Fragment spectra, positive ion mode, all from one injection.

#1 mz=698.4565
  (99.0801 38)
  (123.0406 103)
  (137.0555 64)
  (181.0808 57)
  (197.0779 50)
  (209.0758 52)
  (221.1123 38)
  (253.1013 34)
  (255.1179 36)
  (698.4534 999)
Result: Formula: undetermined. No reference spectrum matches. Retention time: 547 s.

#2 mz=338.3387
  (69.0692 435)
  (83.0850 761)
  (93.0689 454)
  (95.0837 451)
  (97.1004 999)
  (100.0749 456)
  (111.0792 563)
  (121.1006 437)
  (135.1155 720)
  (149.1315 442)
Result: Likely formula C22H43NO ([M+H]+, ion C22H44NO+). Likely class: Fatty Acyls. Retention time: 553 s.
Peak formulas, by exact mass: 69.0692: C5H9+ | 83.0850: C6H11+ | 93.0689: C7H9+ | 97.1004: C7H13+ | 100.0749: C5H10NO+ | 111.0792: C7H11O+ | 121.1006: C9H13+ | 135.1155: C10H15+ | 149.1315: C11H17+ (loss of C11H27NO)

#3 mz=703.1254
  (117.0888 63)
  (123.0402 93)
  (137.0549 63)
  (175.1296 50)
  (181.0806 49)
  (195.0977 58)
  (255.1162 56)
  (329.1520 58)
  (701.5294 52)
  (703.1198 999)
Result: Formula: undetermined. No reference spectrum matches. Retention time: 560 s.

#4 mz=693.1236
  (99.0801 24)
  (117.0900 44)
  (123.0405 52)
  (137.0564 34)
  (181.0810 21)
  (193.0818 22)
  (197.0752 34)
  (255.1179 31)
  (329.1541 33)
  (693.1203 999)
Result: Formula: undetermined. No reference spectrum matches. Retention time: 571 s.

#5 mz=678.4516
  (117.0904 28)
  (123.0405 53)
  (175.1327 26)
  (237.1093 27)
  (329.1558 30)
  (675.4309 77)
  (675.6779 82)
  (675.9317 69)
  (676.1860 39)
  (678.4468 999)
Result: Formula: undetermined. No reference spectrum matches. Retention time: 575 s.

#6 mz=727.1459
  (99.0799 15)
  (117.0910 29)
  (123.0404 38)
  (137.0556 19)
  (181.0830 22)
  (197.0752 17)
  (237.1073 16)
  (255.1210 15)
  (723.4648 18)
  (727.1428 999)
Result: Formula: undetermined. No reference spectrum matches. Retention time: 579 s.

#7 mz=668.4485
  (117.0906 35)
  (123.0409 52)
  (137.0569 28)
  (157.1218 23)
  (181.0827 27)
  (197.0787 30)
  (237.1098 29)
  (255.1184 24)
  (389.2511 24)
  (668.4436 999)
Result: Formula: undetermined. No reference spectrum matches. Retention time: 587 s.

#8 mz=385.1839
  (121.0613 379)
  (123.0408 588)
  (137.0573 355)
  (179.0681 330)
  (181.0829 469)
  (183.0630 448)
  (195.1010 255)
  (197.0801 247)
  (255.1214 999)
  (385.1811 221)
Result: Best ion formula, uncertain: C17H30NaO8+. Retention time: 590 s.
Peak formulas, by exact mass: 121.0613: C6H10NaO+ | 137.0573: C6H10NaO2+ | 179.0681: C8H12NaO3+ | 181.0829: C8H14NaO3+ | 183.0630: C7H12NaO4+ | 195.1010: C11H15O3+ (loss of C6H15NaO5) | 197.0801: C10H13O4+ (loss of C7H17NaO4) | 385.1811: precursor

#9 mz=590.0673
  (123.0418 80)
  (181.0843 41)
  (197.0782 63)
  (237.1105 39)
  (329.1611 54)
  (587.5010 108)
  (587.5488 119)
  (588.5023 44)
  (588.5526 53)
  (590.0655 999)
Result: Formula: undetermined. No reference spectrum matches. Retention time: 592 s.

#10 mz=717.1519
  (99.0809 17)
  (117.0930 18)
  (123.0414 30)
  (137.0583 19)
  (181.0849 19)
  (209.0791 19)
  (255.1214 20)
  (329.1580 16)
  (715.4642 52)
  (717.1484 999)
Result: By mass alone: 99.0809 C6H11O+. Formula: undetermined. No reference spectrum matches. Retention time: 593 s.

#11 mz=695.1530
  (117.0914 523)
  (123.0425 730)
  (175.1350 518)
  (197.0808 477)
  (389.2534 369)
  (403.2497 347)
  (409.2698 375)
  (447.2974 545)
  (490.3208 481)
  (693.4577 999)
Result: Formula: undetermined. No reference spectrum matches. Retention time: 598 s.

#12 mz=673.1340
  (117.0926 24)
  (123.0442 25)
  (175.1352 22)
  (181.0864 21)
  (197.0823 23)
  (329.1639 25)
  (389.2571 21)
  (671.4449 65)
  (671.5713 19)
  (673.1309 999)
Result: Formula: undetermined. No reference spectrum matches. Retention time: 601 s.

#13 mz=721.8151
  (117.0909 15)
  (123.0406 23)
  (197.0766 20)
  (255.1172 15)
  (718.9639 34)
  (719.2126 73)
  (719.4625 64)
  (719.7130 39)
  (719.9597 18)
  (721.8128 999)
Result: Formula: undetermined. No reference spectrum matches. Retention time: 606 s.

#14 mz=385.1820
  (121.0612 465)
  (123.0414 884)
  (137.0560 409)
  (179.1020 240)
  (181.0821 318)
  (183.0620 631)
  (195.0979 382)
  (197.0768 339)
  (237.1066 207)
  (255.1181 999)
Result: Best ion formula, uncertain: C17H30NaO8+. Retention time: 621 s.
Peak formulas, by exact mass: 121.0612: C6H10NaO+ | 137.0560: C6H10NaO2+ | 181.0821: C8H14NaO3+ | 183.0620: C7H12NaO4+ | 195.0979: C9H16NaO3+ (loss of C8H14O5) | 197.0768: C8H14NaO4+ (loss of C9H16O4) | 255.1181: C11H20NaO5+ (loss of C6H10O3)

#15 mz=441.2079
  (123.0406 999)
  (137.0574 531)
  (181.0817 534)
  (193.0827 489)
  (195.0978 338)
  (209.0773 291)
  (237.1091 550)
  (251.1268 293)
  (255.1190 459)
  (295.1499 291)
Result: Likely formula C20H34O9 ([M+Na]+, ion C20H34NaO9+). A better scan would help confirm this. Retention time: 621 s.
Peak formulas, by exact mass: 137.0574: C6H10NaO2+ | 193.0827: C9H14NaO3+ | 195.0978: C9H16NaO3+ | 209.0773: C9H14NaO4+ | 237.1091: C11H18NaO4+ | 255.1190: C11H20NaO5+ (loss of C9H14O4) | 295.1499: C14H24NaO5+ (loss of C6H10O4)

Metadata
Organism: Mus musculus
MS platform: maXis
Study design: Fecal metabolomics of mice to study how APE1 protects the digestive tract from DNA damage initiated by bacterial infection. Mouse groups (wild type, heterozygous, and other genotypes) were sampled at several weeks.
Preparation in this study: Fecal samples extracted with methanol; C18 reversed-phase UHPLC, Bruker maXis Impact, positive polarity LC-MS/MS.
Extract: methanol
Material: feces
Method: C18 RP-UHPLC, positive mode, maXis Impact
Dataset: SEED Mouse Fecal
